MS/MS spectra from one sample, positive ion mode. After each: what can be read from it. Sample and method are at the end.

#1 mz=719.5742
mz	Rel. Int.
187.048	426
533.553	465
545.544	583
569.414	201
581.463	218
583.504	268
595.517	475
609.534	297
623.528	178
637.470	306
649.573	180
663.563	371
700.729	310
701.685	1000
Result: Ion formula C51H75O2+; adduct and structure open. This scan alone may not settle the call. Some main peaks are unassigned, so the spectrum may be mixed. It comes off at 1582 s.

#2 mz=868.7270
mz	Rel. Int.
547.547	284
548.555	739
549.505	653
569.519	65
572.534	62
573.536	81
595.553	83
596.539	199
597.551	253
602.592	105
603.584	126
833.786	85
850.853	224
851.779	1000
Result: Ion formula probably C55H96NO6+. The selected precursor is its M+2 isotope peak. It comes off at 1585 s.

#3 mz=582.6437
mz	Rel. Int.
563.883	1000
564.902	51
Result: Reads as inorganic or metal-containing ion. This scan alone may not settle the call. It comes off at 1594 s.

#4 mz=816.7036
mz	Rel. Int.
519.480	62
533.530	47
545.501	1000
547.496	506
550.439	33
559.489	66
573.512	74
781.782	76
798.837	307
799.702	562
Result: Ion formula probably C51H94NO6+. It comes off at 1581 s.
Peak formulas, by exact mass: 799.702 C51H93NO5+•; 559.489 C33H67O6+; 547.496 C35H65NO3+•; 533.530 C36H69O2+

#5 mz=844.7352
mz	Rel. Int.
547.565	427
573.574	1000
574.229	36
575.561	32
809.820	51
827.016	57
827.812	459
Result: Ion formula probably C53H98NO6+. This scan alone may not settle the call. It comes off at 1614 s.

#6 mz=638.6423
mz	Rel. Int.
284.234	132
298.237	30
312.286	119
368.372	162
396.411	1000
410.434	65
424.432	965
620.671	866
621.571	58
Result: Ion formula C41H84NO3+; adduct and structure open. This scan alone may not settle the call. Some main peaks are unassigned, so the spectrum may be mixed. It comes off at 1560 s.

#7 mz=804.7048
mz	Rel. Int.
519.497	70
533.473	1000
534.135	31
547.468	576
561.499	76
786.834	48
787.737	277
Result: Ion formula C50H94NO6+; adduct and structure open. This scan alone may not settle the call. It comes off at 1591 s.

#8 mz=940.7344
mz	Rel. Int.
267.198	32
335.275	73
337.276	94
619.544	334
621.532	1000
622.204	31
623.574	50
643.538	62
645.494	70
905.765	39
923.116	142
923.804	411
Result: Ion formula probably C61H98NO6+. This scan alone may not settle the call. It comes off at 1553 s.
Peak formulas, by exact mass: 623.574 C43H75O2+; 621.532 C38H71NO5+•; 619.544 C43H71O2+

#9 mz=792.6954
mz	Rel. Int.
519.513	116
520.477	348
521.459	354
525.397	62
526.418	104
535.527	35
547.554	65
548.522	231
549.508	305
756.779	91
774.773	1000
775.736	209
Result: Ion formula probably C49H92NO6+. The selected precursor is its M+2 isotope peak. It comes off at 1578 s.

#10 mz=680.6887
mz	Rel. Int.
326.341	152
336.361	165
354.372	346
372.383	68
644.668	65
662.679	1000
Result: Likely the lipid Cer 44:0;O2 (C44H89NO3, [M+H]+). It comes off at 1571 s.
Peak formulas, by exact mass: 662.679 C44H88NO2+ (H2O lost); 644.668 C44H86NO+ (2 H2O lost); 372.383 C23H50NO2+; 354.372 C23H48NO+; 336.361 C23H46N+; 326.341 C21H44NO+

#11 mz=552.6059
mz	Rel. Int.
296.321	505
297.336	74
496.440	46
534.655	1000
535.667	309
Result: Ion formula probably C37H78NO+. This scan alone may not settle the call. It comes off at 1577 s.

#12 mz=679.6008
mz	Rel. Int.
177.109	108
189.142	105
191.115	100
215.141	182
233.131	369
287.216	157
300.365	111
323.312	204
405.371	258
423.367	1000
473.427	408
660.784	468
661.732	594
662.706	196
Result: Ion formula probably C46H79O3+. This scan alone may not settle the call. It comes off at 1562 s.

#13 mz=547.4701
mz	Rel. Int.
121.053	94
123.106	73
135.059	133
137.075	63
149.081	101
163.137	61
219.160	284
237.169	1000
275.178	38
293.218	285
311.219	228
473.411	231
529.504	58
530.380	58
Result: Ion formula C35H63O4+; adduct and structure open. This scan alone may not settle the call. It comes off at 1608 s.

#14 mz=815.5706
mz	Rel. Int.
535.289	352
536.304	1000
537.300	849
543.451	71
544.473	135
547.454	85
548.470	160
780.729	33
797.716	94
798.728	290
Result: Ion formula probably C53H73N4O3+. The selected precursor is its M+2 isotope peak. It comes off at 1560 s.

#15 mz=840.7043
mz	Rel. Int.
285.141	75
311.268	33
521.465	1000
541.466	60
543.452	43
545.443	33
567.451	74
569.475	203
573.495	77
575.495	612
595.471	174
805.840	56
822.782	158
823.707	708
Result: Ion formula probably C53H94NO6+. It comes off at 1585 s.

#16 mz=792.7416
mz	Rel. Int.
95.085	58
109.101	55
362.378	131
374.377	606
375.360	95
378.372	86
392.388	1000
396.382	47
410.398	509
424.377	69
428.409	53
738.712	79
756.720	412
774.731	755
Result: A weak lead: Cer 50:2;O4, C50H97NO5, [M+H]+. It comes off at 1566 s.
Peak formulas, by exact mass: 774.731 C50H96NO4+ (H2O lost); 756.720 C50H94NO3+ (2 H2O lost); 738.712 C50H92NO2+ (3 H2O lost); 428.409 C26H54NO3+; 424.377 C26H50NO3+; 410.398 C26H52NO2+; 396.382 C25H50NO2+; 392.388 C26H50NO+; 378.372 C25H48NO+; 375.360 C26H47O+; 374.377 C26H48N+; 362.378 C25H48N+; 109.101 C8H13+; 95.085 C7H11+

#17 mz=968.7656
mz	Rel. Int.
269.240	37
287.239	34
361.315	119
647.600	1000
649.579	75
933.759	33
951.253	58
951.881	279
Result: Ion formula probably C63H102NO6+. This scan alone may not settle the call. It comes off at 1595 s.
Peak formulas, by exact mass: 647.600 C45H77NO+•

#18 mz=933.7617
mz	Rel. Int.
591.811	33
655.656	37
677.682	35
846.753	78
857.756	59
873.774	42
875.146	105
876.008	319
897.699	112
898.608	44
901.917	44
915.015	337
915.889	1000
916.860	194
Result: Ion formula probably C59H101N2O6+. This ion alone may not settle the call. It comes off at 1576 s.

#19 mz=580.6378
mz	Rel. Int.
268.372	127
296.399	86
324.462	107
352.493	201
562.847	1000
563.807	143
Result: Reads as inorganic or metal-containing ion. This scan alone may not settle the call. It comes off at 1583 s.

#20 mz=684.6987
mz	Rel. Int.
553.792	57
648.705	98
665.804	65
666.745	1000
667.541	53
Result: Reads as inorganic or metal-containing ion. It comes off at 1574 s.

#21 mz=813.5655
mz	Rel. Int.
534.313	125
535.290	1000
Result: Ion formula probably C53H73N4O3+. This scan alone may not settle the call. It comes off at 1567 s.

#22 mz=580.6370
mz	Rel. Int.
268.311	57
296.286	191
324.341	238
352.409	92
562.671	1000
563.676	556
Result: Reads as inorganic or metal-containing ion. This scan alone may not settle the call. It comes off at 1612 s.

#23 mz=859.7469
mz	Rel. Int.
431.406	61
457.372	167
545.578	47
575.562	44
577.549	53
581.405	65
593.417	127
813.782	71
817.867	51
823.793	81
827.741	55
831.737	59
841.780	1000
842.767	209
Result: Ion formula probably C53H99N2O6+. This ion alone may not settle the call. It comes off at 1610 s.

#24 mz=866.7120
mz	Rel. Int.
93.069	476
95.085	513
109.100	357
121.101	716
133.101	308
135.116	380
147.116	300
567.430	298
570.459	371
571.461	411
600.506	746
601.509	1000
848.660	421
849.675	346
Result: Ion formula probably C55H94NO6+. The selected precursor is its M+2 isotope peak. It comes off at 1560 s.

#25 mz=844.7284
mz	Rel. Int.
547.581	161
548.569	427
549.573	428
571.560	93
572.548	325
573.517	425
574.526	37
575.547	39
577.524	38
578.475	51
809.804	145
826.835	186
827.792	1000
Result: Ion formula probably C53H96NO6+. The selected precursor is its M+2 isotope peak. It comes off at 1593 s.

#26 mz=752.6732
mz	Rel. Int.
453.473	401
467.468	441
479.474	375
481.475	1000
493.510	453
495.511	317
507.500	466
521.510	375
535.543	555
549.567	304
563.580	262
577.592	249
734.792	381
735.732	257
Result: Ion formula probably C46H90NO6+. It comes off at 1593 s.

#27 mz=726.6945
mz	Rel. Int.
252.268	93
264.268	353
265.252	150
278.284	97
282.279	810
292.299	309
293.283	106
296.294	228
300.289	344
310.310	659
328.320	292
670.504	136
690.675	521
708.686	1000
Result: Likely the lipid Cer 45:0;O4 (C45H91NO5, [M+H]+). It comes off at 1556 s.
Peak formulas, by exact mass: 708.686 C45H90NO4+ (H2O lost); 690.675 C45H88NO3+ (2 H2O lost); 328.320 C20H42NO2+; 310.310 C20H40NO+; 300.289 C18H38NO2+; 296.294 C19H38NO+; 293.283 C20H37O+; 292.299 C20H38N+; 282.279 C18H36NO+; 278.284 C19H36N+; 265.252 C18H33O+; 264.268 C18H34N+; 252.268 C17H34N+

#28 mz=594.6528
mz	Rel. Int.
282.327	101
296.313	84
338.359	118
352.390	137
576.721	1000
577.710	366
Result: Reads as inorganic or metal-containing ion. It comes off at 1615 s.

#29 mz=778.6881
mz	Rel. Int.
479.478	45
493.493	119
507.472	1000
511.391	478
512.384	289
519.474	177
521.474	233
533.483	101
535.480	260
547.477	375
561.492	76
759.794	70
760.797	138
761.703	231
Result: Ion formula probably C48H92NO6+. It comes off at 1586 s.

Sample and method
Source given for the study: soil microbial community
Instrument: LTQ Orbitrap Velos Pro
Study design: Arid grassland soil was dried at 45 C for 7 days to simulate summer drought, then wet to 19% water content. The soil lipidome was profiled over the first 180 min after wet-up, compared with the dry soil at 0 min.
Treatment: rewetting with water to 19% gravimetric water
Material: arid grassland soil
Method: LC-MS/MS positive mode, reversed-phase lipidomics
Time: 90 min after wet-up
Study: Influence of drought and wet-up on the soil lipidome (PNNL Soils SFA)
